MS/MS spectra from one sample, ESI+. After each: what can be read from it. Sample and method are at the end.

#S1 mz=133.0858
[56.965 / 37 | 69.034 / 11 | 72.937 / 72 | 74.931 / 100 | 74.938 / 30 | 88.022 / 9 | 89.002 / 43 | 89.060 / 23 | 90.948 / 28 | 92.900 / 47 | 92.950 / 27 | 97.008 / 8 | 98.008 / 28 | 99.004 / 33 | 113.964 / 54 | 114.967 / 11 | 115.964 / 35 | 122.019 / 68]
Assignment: Ion formula probably C6H13O3+. Possibly formed in the source. Some main peaks are unassigned, so the spectrum may be mixed. Retention 1.4 min.

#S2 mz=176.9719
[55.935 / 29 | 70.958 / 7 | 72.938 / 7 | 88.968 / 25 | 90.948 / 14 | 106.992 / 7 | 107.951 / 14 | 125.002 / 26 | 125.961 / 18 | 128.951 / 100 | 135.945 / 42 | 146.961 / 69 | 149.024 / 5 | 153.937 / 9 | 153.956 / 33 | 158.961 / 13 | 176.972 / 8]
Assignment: Likely inorganic or metal-containing ion. Retention 1.4 min.

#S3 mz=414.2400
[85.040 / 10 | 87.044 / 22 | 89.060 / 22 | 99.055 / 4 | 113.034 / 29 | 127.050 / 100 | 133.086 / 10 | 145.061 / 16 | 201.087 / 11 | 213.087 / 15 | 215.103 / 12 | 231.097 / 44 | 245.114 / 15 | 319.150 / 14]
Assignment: Small ions: 127.050 C5H7N2O2+, 113.034 C4H5N2O2+, 89.060 C4H9O2+, 87.044 C4H7O2+, 85.040 C3H5N2O+. Possible markers: 89.060 (polyethylene glycol unit). Retention 1.4 min.

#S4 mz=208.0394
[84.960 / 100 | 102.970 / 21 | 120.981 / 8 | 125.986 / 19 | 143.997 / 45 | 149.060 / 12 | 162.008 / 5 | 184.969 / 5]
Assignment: Reads as calcium adduct ion (CaC7H10N3O2+). Retention 1.4 min.

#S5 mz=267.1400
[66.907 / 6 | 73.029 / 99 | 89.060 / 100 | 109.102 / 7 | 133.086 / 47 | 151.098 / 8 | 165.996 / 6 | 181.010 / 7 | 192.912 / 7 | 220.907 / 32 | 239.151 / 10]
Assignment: Small ions: 109.102 C8H13+, 89.060 C4H9O2+, 73.029 C3H5O2+. Possible markers: 89.060 (polyethylene glycol unit). Retention 1.4 min.

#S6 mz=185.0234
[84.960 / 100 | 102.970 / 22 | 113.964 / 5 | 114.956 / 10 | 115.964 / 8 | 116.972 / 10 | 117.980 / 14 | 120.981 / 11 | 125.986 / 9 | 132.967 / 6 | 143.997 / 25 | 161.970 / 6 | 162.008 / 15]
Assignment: Reads as calcium adduct ion (CaC5H9N2O3+). Retention 1.4 min.

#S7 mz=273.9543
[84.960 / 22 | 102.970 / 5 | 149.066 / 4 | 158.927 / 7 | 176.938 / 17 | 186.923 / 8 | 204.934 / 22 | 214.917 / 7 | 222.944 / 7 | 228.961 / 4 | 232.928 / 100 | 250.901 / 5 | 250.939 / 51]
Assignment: Likely inorganic or metal-containing ion. Retention 1.5 min.

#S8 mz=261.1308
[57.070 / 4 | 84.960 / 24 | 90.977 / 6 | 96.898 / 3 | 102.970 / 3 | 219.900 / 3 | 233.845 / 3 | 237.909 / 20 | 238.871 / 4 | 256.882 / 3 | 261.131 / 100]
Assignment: Likely inorganic or metal-containing ion. Retention 1.5 min.

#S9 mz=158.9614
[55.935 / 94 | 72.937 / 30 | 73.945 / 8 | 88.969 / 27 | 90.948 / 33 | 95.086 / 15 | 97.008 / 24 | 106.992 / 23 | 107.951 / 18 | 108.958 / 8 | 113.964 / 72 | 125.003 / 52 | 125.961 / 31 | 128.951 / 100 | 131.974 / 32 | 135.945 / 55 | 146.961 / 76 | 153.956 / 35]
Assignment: Likely inorganic or metal-containing ion. Retention 1.5 min.

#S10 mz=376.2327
[81.070 / 5 [C6H9+] | 102.091 / 100 [C5H12NO+] | 123.116 / 19 [C9H15+] | 376.234 / 36 [C18H34NO7+ (precursor)]]
Assignment: Ion formula probably C18H34NO7+. Retention 1.5 min.

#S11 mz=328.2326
[73.029 / 14 [C3H5O2+] | 89.060 / 100 [C4H9O2+] | 90.063 / 6 | 133.086 / 61 [C6H13O3+ (C8H21NO4 lost)] | 134.090 / 7 | 177.112 / 15 [C8H17O4+ (C6H17NO3 lost)] | 283.175 / 35 [C12H27O7+ (C2H7N lost)]]
Assignment: [M+NH4]+ of C14H30O7; best candidate, uncertain: CCOCCOCCOCCOCCOCCOCCO. Class: Organooxygen compounds. Retention 1.5 min.
Chance of each structure for C14H30O7 [M+NH4]+: CCOCCOCCOCCOCCOCCOCCO 0.61; other 0.39

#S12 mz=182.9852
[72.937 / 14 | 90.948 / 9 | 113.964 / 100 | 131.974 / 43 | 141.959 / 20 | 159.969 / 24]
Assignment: Likely inorganic or metal-containing ion. Retention 1.5 min.

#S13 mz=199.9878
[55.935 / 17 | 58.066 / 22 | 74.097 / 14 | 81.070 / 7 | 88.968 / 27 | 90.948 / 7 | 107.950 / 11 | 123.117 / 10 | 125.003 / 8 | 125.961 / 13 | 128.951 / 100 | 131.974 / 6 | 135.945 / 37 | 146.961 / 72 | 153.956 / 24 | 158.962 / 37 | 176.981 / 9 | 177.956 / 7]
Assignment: Likely inorganic or metal-containing ion. Retention 1.5 min.

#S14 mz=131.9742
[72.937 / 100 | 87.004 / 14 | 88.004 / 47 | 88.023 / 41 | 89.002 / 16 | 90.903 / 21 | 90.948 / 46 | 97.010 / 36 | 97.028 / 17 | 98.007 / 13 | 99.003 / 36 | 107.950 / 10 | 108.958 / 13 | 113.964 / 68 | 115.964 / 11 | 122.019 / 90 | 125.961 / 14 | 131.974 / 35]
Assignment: Likely inorganic or metal-containing ion. Retention 1.5 min.

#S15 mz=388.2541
[89.060 / 100 [C4H9O2+ from *CCOCCO] | 133.086 / 62 [C6H13O3+ from *CCOCCOCCO] | 177.113 / 19 [C8H17O4+ from *CCOCCOCCOCCO] | 371.229 / 20 [C16H35O9+ (NH3 lost)]]
Assignment: Likely Octaethylene glycol, OCCOCCOCCOCCOCCOCCOCCOCCO (C16H34O9, [M+NH4]+). Class: Organooxygen compounds. Retention 1.6 min.
Chance of each structure for C16H34O9 [M+NH4]+: Octaethylene glycol, OCCOCCOCCOCCOCCOCCOCCOCCO 0.90; other 0.10

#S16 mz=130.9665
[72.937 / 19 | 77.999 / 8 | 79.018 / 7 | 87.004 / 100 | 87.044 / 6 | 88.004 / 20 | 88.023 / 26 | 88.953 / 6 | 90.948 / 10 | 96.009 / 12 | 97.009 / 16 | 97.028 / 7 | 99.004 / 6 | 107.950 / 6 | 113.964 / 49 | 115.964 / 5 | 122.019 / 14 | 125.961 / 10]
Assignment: Reads as iron adduct ion (FeC2H5NO2+). Retention 1.6 min.

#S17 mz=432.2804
[87.044 / 5 [C4H7O2+] | 89.060 / 100 [C4H9O2+ from *CCOCCO] | 118.086 / 4 | 133.086 / 63 [C6H13O3+ from *CCOCCOCCO] | 177.113 / 16 [C8H17O4+ from *CCOCCOCCOCCO] | 415.254 / 8 [C18H39O10+ (NH3 lost)]]
Assignment: Likely Nonaethylene glycol, OCCOCCOCCOCCOCCOCCOCCOCCOCCO (C18H38O10, [M+NH4]+). Class: Organooxygen compounds. Retention 1.6 min.
Chance of each structure for C18H38O10 [M+NH4]+: Nonaethylene glycol, OCCOCCOCCOCCOCCOCCOCCOCCOCCO 0.88; other 0.12

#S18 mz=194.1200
[58.066 / 17 [C3H8N+ (C8H8O2 lost)] | 89.060 / 23 | 107.049 / 3 [C7H7O+ (C4H9NO lost)] | 133.086 / 6 | 135.044 / 53 [C8H7O2+ (C3H9N lost)] | 136.047 / 3 | 138.066 / 5 | 170.973 / 3 | 194.118 / 100 [C11H16NO2+ (precursor)]]
Assignment: Likely formula C11H15NO2 ([M+H]+, ion C11H16NO2+). Retention 1.6 min.
Chance of each structure for C11H15NO2 [M+H]+: Butyl 4-aminobenzoate, CCCCOC(=O)c1ccc(N)cc1 0.20; pentyl pyridine-4-carboxylate, CCCCCOC(=O)c1ccncc1 0.04; other 0.76

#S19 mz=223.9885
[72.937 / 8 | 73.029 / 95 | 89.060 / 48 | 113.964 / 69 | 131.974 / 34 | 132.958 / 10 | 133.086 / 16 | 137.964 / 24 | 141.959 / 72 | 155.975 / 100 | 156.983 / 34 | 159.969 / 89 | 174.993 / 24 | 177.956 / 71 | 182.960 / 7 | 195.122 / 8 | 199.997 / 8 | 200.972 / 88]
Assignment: Likely inorganic or metal-containing ion. Retention 1.6 min.

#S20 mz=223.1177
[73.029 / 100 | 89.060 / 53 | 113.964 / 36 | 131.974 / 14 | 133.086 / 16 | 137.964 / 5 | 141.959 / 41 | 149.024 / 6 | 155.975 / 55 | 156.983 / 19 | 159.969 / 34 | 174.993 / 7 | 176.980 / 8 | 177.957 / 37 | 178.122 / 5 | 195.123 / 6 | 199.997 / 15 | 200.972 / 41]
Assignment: [M+H]+ of C9H18O6; best candidate, uncertain: 2-[2-[2-(2-hydroxyethoxy)ethoxy]ethoxy]ethyl formate, O=COCCOCCOCCOCCO. Some main peaks are unassigned, so the spectrum may be mixed. Retention 1.6 min.

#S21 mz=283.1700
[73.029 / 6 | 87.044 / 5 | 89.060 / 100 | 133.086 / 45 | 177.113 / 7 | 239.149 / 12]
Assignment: Small ions: 89.060 C4H9O2+, 73.029 C3H5O2+. Possible markers: 89.060 (polyethylene glycol unit). Retention 1.6 min.

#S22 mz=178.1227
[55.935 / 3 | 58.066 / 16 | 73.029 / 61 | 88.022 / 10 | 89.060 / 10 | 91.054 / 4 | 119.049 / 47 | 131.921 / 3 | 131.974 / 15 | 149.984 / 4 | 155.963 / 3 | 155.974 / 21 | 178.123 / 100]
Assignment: Composition C11H16NO+; not identified further. Retention 1.6 min.

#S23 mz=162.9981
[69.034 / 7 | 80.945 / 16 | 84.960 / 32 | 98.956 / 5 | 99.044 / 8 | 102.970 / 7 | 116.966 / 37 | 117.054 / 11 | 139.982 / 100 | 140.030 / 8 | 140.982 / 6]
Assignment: Likely inorganic or metal-containing ion. A better scan would help confirm this. Retention 1.7 min.

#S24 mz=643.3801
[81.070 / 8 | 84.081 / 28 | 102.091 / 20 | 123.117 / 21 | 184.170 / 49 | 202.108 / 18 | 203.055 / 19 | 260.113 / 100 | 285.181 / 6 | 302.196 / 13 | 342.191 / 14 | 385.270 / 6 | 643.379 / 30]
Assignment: Small ions: 123.117 C9H15+, 84.081 C5H10N+, 81.070 C6H9+. Possible markers: 84.081 (lysine or pipecolate immonium). Retention 1.7 min.

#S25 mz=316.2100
[68.983 / 4 | 81.070 / 7 [C6H9+] | 102.091 / 100 [C5H12NO+] | 123.117 / 32 [C9H15+ (C7H15NO5 lost)] | 149.060 / 9 [C9H9O2+ (C7H21NO3 lost)] | 306.700 / 4 | 316.211 / 45 [C16H30NO5+ (precursor)]]
Assignment: Likely formula C16H29NO5 ([M+H]+, ion C16H30NO5+). Class: Fatty Acyls. Retention 1.7 min.
Chance of each structure for C16H29NO5 [M+H]+: COC(=O)CCC(=O)OCCN1C(C)(C)CC(O)CC1(C)C 0.11; CC1(C)CC(OC(=O)CCCC(=O)O)CC(C)(C)N1CCO (in silico) 0.03; COC(=O)CCC(=O)OC1CC(C)(C)N(CCO)C(C)(C)C1 (in silico) 0.03; other 0.83

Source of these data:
Mass spectrometer: Q Exactive
Study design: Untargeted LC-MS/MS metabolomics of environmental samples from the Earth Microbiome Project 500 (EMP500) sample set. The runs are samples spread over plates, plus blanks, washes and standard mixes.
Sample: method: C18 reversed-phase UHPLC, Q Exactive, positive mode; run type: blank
Title: EMP 500 Metabolomics
Keywords: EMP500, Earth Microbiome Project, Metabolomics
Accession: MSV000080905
